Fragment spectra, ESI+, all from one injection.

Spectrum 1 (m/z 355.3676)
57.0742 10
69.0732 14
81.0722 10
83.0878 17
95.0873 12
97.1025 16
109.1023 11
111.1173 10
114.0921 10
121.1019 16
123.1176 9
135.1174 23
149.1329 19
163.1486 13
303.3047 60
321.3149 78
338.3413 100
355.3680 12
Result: Tentative composition C22H47N2O+. Observed at 4.4 min.

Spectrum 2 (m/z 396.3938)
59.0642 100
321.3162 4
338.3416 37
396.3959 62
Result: Tentative composition C24H50N3O+. Another ion of the same compound would help confirm this. Much of the strong signal is not assigned to this ion. Observed at 4.5 min.

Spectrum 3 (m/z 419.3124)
57.0745 4
71.0868 12
85.1038 14
127.1486 13 C9H19+
149.0226 56 C8H5O3+
167.0345 4 C8H7O4+
275.1645 15 C17H23O3+
293.1734 10 C17H25O4+
360.3213 10
419.3174 100 precursor
Result: Likely Diisononyl phthalate, CC(C)CCCCCCOC(=O)c1ccccc1C(=O)OCCCCCCC(C)C or a close isomer (C26H42O4, [M+H]+). Class: Benzene and substituted derivatives. Confidence 0.88. Observed at 4.6 min.
Possible structures for C26H42O4 [M+H]+ (probability): Diisononyl phthalate, CC(C)CCCCCCOC(=O)c1ccccc1C(=O)OCCCCCCC(C)C, p=38%; Bis(3,5,5-trimethylhexyl) phthalate, CC(CCOC(=O)c1ccccc1C(=O)OCCC(C)CC(C)(C)C)CC(C)(C)C, p=8%; something else, p=54%

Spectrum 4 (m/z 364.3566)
81.0717 4
84.0845 3
95.0872 5
121.1002 4 C9H13+
161.1315 4 C12H17+
163.1490 3 C12H19+
177.1537 3
236.1397 3
281.1611 9
281.2054 3
282.2749 4
304.1204 3
329.2473 9
329.3150 9
347.2866 3
347.3023 3
347.3311 47 C24H43O+ (loss of NH3)
364.3559 100 precursor
Result: Tentative composition C24H46NO+. Confidence 0.80. Observed at 4.7 min.

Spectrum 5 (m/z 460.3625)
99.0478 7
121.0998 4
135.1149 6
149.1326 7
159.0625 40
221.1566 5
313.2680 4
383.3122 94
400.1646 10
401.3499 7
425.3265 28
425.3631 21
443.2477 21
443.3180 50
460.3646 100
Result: Tentative composition C25H50NO6+. Observed at 4.7 min.

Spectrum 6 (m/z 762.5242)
184.0737 8 C5H15NO4P+
285.2482 3
309.2450 3
311.2582 51 C19H35O3+
313.2717 8 C19H37O3+
335.2567 8 C21H35O3+
337.2739 58 C21H37O3+
339.2875 4 C21H39O3+
363.2899 3 C23H39O3+
510.3130 3
546.4559 3
573.4888 4 C37H65O4+
709.4836 8 C40H70O8P+ (loss of 2 H2O + NH3)
727.4907 16 C40H72O9P+ (loss of H2O + NH3)
745.5049 41 C40H74O10P+ (loss of NH3)
762.5320 100 precursor
Result: Tentative composition C40H77NO10P+. Observed at 4.7 min.

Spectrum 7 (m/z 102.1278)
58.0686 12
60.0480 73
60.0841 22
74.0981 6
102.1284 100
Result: Tentative composition C6H16N+. Observed at 4.7 min.

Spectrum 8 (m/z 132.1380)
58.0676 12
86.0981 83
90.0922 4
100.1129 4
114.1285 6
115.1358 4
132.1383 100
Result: The ion is C7H18NO+. This scan alone may not settle the call. Observed at 4.7 min.

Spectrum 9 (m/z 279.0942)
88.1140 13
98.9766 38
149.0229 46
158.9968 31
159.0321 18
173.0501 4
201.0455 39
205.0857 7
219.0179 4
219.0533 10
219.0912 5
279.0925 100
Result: The ion is C18H16OP+. Much of the strong signal is not assigned to this ion. Observed at 4.7 min.

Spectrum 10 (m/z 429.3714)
59.0654 4
88.1115 7
102.1326 2
137.0954 2 C9H13O+
139.0756 2 C8H11O2+
149.0974 2
151.0689 1
165.0919 28 C10H13O2+
177.0913 3 C11H13O2+
205.1225 3 C13H17O2+
233.1524 2 C15H21O2+
268.2670 1
383.3336 4
429.3726 100 precursor
Result: Tentative composition C29H49O2+. Confidence 0.60. Observed at 4.8 min.
Possible structures for C29H48O2 [M+H]+ (probability): Cc1c(C)c2c(c(C)c1O)CCC(C)(C=CCC(C)CCCC(C)CCCC(C)C)O2, p=26%; C=C(C)C(CCC(C)CCCC(C)C)CCC1(C)CCc2c(C)c(O)c(C)c(C)c2O1, p=3%; Cc1c(C)c2c(c(C)c1O)CCC(C)(CCCC(C)CCCC(C)CCC1CC1C)O2, p=3%; something else, p=68%

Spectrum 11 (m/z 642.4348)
105.0700 11 C8H9+
385.2938 6 C22H41O5+
505.3488 7 C30H49O6+
625.4080 100 C38H57O7+ (loss of NH3)
642.4345 57 precursor
Result: Tentative composition C38H60NO7+. Confidence 0.51. Observed at 4.9 min.
Possible structures for C38H56O7 [M+NH4]+ (probability): CCCCCCCCCCCCCCCC(=O)OCC(O)C1OC(c2ccc(C)cc2)OC2COC(c3ccc(C)cc3)OC21 (in silico), p=10%; something else, p=90%

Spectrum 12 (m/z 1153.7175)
264.2669 5 C18H34N+
292.1010 3 C11H18NO8+
502.4958 4 C34H64NO+
520.5061 37
538.5171 10
682.5577 27 C40H76NO7+
700.5678 26 C40H78NO8+
844.6144 14 C46H86NO12+
862.6200 8 C46H88NO13+
1135.7058 46 C57H103N2O20+ (loss of H2O)
1153.7183 100 precursor
Result: [M+H]+ of C57H104N2O21; a weak lead is GM3 d18:1/16:0, CCCCCCCCCCCCCC=CC(O)C(COC1OC(CO)C(OC2OC(CO)C(O)C(OC3(C(=O)O)CC(O)C(NC(C)=O)C(C(O)C(O)CO)O3)C2O)C(O)C1O)NC(=O)CCCCCCCCCCCCCCC or something close to it. Class: Sphingolipids. Confidence 0.52. Observed at 4.9 min.
Possible structures for C57H104N2O21 [M+H]+ (probability): GM3 d18:1/16:0, CCCCCCCCCCCCCC=CC(O)C(COC1OC(CO)C(OC2OC(CO)C(O)C(OC3(C(=O)O)CC(O)C(NC(C)=O)C(C(O)C(O)CO)O3)C2O)C(O)C1O)NC(=O)CCCCCCCCCCCCCCC, p=52%; GM3 d20:1/14:0, CCCCCCCCCCCCCCCC=CC(O)C(COC1OC(CO)C(OC2OC(CO)C(O)C(OC3(C(=O)O)CC(O)C(NC(C)=O)C(C(O)C(O)CO)O3)C2O)C(O)C1O)NC(=O)CCCCCCCCCCCCC, p=5%; CCCCCCCCCCCCCC=CC(O)C(COC1OC(CO)C(O)C(OC2OC(CO)C(O)C(OC3(C(=O)O)CC(O)C(NC(C)=O)C(C(O)C(O)CO)O3)C2O)C1O)NC(=O)CCCCCCCCCCCCCCC, p=3%; something else, p=40%

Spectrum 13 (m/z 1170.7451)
520.5057 23
538.5189 8
682.5607 18
700.5706 21 C40H78NO8+
844.6136 8
862.6274 5 C46H88NO13+
1135.7086 32 C57H103N2O20+ (loss of H2O + NH3)
1153.7151 100 C57H105N2O21+ (loss of NH3)
1170.7360 11 precursor
Result: Likely formula C57H104N2O21 ([M+NH4]+, ion C57H108N3O21+). Class: Sphingolipids. Confidence 0.84. Observed at 4.9 min.
Possible structures for C57H104N2O21 [M+NH4]+ (probability): GM3 d18:1/16:0, CCCCCCCCCCCCCC=CC(O)C(COC1OC(CO)C(OC2OC(CO)C(O)C(OC3(C(=O)O)CC(O)C(NC(C)=O)C(C(O)C(O)CO)O3)C2O)C(O)C1O)NC(=O)CCCCCCCCCCCCCCC, p=43%; something else, p=57%

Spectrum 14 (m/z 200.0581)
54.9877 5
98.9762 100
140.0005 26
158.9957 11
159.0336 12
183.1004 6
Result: Reads as calcium adduct ion (CaC7H14NO3+). Confidence 0.58. Observed at 4.9 min.

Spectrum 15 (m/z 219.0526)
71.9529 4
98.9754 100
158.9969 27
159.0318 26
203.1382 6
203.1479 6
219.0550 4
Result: Likely metal adduct ion. Confidence 0.60. Observed at 4.9 min.

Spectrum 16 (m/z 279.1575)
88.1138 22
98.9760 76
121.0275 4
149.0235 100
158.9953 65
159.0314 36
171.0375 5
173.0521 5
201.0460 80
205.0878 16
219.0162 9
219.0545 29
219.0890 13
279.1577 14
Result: Reads as calcium adduct ion (CaC10H27N2O4+). Confidence 0.73. Observed at 4.9 min.

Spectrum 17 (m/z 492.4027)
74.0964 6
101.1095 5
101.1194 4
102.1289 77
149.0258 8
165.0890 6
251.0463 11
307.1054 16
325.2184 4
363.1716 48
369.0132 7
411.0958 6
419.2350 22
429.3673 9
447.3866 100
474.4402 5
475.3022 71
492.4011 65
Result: Tentative composition C30H54NO4+. This spectrum alone may not be enough to confirm it. Observed at 4.9 min.

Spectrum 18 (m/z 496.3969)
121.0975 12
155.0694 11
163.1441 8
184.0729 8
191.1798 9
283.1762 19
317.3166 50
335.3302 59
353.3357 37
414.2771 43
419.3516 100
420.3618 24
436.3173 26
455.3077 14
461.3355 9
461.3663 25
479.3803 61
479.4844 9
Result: Tentative composition C29H54NO5+. This scan alone may not settle the call. Observed at 4.9 min.

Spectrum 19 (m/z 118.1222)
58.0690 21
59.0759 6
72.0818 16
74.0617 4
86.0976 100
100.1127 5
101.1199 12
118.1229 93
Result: Tentative composition C6H16NO+. This spectrum alone may not be enough to confirm it. Observed at 5.0 min.

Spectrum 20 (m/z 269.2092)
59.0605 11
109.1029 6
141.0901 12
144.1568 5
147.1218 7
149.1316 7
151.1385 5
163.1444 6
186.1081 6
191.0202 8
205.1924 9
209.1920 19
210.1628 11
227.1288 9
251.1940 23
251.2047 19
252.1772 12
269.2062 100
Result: Neutral losses: CH2O2 + H2O to 205.1924. By mass alone: 149.1316 C11H17+, 59.0605 C2H7N2+. Observed at 5.0 min.

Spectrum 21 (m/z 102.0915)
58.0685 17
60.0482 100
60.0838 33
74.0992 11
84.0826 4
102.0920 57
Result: Tentative composition C5H12NO+. Observed at 5.0 min.

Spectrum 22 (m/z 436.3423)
113.1335 3
127.1473 3 C9H19+
149.0225 62 C8H5O3+
167.0315 9
275.1636 8
279.1564 8
391.2802 49
406.2430 3
419.3143 34 C26H43O4+ (loss of NH3)
419.3758 11
419.3840 3
436.3406 100 precursor
Result: Likely formula C26H42O4 ([M+NH4]+, ion C26H46NO4+). Class: Benzene and substituted derivatives. Confidence 0.83. Observed at 5.0 min.

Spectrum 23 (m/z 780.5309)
184.0718 6
264.2681 17 C18H34N+
502.4991 9 C34H64NO+
520.5078 24 C34H66NO2+
538.5200 4 C34H68NO3+
682.5601 100 C40H76NO7+ (loss of H2O4S)
700.5693 32 C40H78NO8+ (loss of SO3)
722.5276 11 C38H76NO9S+ (loss of C2H2O2)
780.5319 61 precursor
Result: Tentative composition C40H78NO11S+. Class: Sphingolipids. This scan alone may not settle the call. Confidence 0.89. Observed at 5.0 min.

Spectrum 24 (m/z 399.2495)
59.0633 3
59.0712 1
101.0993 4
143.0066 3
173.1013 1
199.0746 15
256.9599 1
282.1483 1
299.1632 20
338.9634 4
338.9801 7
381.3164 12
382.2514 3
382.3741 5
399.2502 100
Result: Likely Tri(butoxyethyl)phosphate, CCCCOCCOP(=O)(OCCOCCCC)OCCOCCCC or a close isomer (C18H39O7P, [M+H]+). Observed at 5.1 min.

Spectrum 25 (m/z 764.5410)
311.2568 71 C19H35O3+
313.2734 100 C19H37O3+
337.2722 90 C21H37O3+
339.2882 91 C21H39O3+
548.4763 12 C31H67NO4P+
575.4960 13
711.4871 7
729.5012 17 C40H74O9P+ (loss of H2O + NH3)
747.5117 88 C40H76O10P+ (loss of NH3)
764.5383 97 precursor
Result: Likely formula C40H75O10P ([M+NH4]+, ion C40H79NO10P+). Class: Glycerophospholipids. Confidence 0.74. Observed at 5.1 min.

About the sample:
Organism: Homo sapiens
Material: cultured cells
Strain: GSC 8-11
Genotype: ACADM knockdown (shACADM6)
Data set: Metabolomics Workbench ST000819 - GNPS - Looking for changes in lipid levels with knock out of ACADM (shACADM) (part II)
Keywords: Metabolomics Workbench, ST000819, MS analysis
Repository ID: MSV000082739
